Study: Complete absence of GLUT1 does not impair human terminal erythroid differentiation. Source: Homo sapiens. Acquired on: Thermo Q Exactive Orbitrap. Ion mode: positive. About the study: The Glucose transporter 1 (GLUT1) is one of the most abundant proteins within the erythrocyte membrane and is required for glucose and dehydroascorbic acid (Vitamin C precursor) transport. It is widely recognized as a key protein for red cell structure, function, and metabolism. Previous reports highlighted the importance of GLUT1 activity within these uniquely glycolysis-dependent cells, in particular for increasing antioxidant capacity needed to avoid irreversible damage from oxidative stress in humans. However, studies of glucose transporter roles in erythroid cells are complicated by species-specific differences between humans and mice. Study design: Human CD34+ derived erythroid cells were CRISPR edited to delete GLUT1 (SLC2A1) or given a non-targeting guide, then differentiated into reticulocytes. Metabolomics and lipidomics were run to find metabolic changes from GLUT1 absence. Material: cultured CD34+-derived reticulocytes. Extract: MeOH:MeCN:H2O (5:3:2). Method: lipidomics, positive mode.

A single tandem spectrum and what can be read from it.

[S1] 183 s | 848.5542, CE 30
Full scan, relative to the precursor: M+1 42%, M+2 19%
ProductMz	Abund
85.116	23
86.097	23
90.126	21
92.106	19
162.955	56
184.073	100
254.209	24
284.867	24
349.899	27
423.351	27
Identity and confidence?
Likely the lipid PC 38:4 (C46H84NO8P, [M+K]+). This ion alone may not settle the call.
Peaks: 423.351 C29H45NO+•; 162.955 C2H5KO4P+; 86.097 C5H12N+
